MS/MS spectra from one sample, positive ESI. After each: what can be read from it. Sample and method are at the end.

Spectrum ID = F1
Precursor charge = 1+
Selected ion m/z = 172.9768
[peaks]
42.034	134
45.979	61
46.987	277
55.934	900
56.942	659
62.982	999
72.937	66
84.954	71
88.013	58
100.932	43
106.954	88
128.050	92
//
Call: Reads as inorganic or metal-containing ion. Confidence 0.80. RT 238 s.

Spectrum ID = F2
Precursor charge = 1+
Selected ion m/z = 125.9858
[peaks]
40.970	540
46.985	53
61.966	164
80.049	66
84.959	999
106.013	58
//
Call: Reads as inorganic or metal-containing ion. Confidence 0.80. RT 239 s.

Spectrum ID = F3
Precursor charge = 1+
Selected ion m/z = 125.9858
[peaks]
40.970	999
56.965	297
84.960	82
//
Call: Reads as inorganic or metal-containing ion. Confidence 0.80. RT 239 s.

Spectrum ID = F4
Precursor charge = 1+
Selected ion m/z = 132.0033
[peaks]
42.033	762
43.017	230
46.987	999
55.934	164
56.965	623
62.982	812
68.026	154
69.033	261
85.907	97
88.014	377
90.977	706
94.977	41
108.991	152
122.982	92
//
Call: Reads as inorganic or metal-containing ion. Confidence 0.80. RT 239 s.

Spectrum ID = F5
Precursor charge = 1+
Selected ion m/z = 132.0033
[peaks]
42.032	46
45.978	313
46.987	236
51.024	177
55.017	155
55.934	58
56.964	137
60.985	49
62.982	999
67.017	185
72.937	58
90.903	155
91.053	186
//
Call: Reads as inorganic or metal-containing ion. Confidence 0.80. RT 239 s.

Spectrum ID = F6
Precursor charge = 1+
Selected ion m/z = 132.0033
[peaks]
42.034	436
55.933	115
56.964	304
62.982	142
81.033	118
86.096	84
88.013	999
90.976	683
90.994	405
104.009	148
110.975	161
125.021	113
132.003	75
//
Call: Reads as salt cluster ion (C3H4NO2Na2+). This scan alone may not settle the call. Confidence 0.95. RT 240 s.

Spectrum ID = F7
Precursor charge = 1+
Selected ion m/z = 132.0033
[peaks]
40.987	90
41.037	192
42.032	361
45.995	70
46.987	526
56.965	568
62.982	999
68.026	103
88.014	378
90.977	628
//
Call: Reads as inorganic or metal-containing ion. Confidence 0.80. RT 240 s.

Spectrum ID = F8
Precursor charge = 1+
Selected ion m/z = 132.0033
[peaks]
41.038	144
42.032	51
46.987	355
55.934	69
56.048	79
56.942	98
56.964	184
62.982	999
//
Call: Reads as inorganic or metal-containing ion. Confidence 0.80. RT 240 s.

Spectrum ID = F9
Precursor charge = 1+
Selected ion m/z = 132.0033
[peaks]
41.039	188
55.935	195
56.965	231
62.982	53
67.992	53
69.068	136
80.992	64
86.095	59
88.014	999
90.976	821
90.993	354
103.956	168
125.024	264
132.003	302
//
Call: Reads as salt cluster ion (C3H4NO2Na2+). This scan alone may not settle the call. Confidence 0.95. RT 241 s.

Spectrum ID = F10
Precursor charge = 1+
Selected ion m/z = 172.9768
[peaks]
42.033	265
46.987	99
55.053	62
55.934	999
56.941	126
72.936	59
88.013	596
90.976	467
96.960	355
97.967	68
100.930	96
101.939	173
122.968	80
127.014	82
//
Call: Reads as inorganic or metal-containing ion. Confidence 0.80. RT 242 s.

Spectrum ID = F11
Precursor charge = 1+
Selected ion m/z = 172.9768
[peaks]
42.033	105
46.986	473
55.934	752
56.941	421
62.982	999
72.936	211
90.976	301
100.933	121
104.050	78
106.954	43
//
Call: Reads as inorganic or metal-containing ion. Confidence 0.80. RT 242 s.

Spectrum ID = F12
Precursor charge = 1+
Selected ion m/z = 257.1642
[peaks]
88.075	90 <C4H10NO+>
121.064	120
144.080	72 <C10H10N+>
168.083	144
185.105	200
208.109	92
216.939	120
217.038	59
224.130	92 <C15H16N2+•>
226.123	54 <C15H16NO+>
233.843	88
239.154	590 <C16H19N2+>
239.960	53
257.164	999 <precursor>
//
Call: Tentatively Chanoclavine-I, CNC1Cc2c[nH]c3cccc(c23)C1C=C(C)CO (C16H20N2O, [M+H]+). Confidence 0.56. RT 242 s.
Structure candidates for C16H20N2O [M+H]+, most likely first: Chanoclavine-I, CNC1Cc2c[nH]c3cccc(c23)C1C=C(C)CO 56%; Paliclavine, C=C(C)C(O)C1c2cccc3[nH]cc(c23)CC1NC 8%; Fumigaclavine B, CC1CN(C)C2Cc3c[nH]c4cccc(c34)C2C1O 7%; something else 29%

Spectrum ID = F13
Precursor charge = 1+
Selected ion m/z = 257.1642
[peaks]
69.033	314 <C4H5O+>
107.049	206 <C7H7O+>
121.065	379 <C8H9O+>
154.064	194 <C11H8N+>
156.080	999 <C11H10N+>
168.081	916 <C12H10N+>
170.095	861 <C12H12N+>
183.088	202
193.091	313
208.110	416
211.099	209 <C14H13NO+•>
226.123	215 <C15H16NO+>
239.153	947 <C16H19N2+>
257.164	199 <precursor>
//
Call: Likely formula C16H20N2O ([M+H]+, ion C16H21N2O+). Confidence 0.86. RT 242 s.
Structure candidates for C16H20N2O [M+H]+, most likely first: Fumigaclavine B, CC1CN(C)C2Cc3c[nH]c4cccc(c34)C2C1O 32%; Paliclavine, C=C(C)C(O)C1c2cccc3[nH]cc(c23)CC1NC 9%; Chanoclavine-I, CNC1Cc2c[nH]c3cccc(c23)C1C=C(C)CO 5%; CN1CC(C)(O)CC2c3cccc4[nH]cc(c34)CC21 4%; CC1CC(O)N(C)C2Cc3c[nH]c4cccc(c34)C12 4%; something else 46%

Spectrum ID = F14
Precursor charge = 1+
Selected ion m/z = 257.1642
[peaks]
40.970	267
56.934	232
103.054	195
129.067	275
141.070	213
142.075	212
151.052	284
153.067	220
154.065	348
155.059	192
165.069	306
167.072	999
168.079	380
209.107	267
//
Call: Likely formula C16H20N2O ([M+H]+, ion C16H21N2O+). Much of the strong signal is not assigned to this ion. RT 242 s.

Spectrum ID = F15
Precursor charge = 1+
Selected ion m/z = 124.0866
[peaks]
42.009	96
42.033	658 <C2H4N+>
53.037	75
67.934	59
67.946	61
83.060	664 <C4H7N2+>
91.002	106
107.061	98 <C6H7N2+>
124.087	999 <precursor>
//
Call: The ion is C6H10N3+. This scan alone may not settle the call. Confidence 0.98. RT 243 s.

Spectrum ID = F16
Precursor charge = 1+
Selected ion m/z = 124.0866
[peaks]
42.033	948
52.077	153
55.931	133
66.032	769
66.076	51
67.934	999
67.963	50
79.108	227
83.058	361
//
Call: The ion is C6H10N3+. This scan alone may not settle the call. Much of the strong signal is not assigned to this ion. RT 243 s.

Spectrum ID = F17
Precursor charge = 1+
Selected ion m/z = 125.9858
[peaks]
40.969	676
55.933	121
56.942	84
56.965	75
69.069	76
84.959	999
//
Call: Reads as inorganic or metal-containing ion. Confidence 0.80. RT 243 s.

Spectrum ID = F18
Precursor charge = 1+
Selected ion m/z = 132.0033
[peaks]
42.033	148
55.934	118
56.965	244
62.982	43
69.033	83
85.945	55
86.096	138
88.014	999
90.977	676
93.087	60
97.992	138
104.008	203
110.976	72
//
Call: Reads as salt cluster ion (C3H4NO2Na2+). This scan alone may not settle the call. Confidence 0.95. RT 244 s.

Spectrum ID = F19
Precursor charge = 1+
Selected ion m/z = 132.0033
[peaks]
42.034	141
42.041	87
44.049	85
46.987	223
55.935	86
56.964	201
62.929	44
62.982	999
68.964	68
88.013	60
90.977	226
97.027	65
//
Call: Reads as inorganic or metal-containing ion. Confidence 0.80. RT 244 s.

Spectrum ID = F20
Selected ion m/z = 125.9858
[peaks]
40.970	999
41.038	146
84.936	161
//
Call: Reads as inorganic or metal-containing ion. Confidence 0.65. RT 244 s.

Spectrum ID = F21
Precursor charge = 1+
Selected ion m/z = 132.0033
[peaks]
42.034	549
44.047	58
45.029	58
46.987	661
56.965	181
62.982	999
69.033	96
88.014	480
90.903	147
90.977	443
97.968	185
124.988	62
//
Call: Reads as inorganic or metal-containing ion. Confidence 0.80. RT 245 s.

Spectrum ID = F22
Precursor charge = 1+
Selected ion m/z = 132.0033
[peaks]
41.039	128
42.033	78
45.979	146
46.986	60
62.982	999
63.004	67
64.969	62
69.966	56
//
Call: Reads as inorganic or metal-containing ion. Confidence 0.80. RT 245 s.

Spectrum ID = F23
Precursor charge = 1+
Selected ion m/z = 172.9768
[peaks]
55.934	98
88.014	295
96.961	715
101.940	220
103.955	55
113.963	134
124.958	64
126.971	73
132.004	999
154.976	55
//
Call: Reads as inorganic or metal-containing ion. Confidence 0.80. RT 245 s.

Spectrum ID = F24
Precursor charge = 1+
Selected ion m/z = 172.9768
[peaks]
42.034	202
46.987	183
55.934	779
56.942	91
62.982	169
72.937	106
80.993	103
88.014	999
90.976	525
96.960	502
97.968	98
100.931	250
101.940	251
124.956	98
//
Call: Reads as inorganic or metal-containing ion. Confidence 0.80. RT 245 s.

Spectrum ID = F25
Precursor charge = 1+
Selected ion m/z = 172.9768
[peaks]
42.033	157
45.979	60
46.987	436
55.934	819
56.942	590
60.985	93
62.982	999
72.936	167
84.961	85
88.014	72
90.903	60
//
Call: Reads as inorganic or metal-containing ion. Confidence 0.80. RT 245 s.

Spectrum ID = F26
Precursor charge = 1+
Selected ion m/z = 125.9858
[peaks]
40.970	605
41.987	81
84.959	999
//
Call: Reads as inorganic or metal-containing ion. Confidence 0.80. RT 247 s.

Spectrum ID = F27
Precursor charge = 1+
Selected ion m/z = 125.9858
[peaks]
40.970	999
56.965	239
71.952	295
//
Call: Reads as inorganic or metal-containing ion. Confidence 0.65. RT 247 s.

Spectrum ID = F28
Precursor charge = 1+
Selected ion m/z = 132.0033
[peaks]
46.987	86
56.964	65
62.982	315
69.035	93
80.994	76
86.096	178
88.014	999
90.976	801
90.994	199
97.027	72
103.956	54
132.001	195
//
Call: Reads as salt cluster ion (C3H4NO2Na2+). This scan alone may not settle the call. Confidence 0.95. RT 247 s.

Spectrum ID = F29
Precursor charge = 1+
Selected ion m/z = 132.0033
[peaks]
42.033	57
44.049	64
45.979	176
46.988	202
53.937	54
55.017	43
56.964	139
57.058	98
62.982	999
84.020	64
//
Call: Reads as inorganic or metal-containing ion. Confidence 0.80. RT 247 s.

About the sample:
Organism or sample type: Aspergillus section Flavi
MS platform: Agilent Quadrupole Time-of-Flight LC/MS
Extract: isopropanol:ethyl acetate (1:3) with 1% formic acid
Material: agar culture plugs
Time: 7 days
Medium: Czapek yeast agar (CYA)
Study: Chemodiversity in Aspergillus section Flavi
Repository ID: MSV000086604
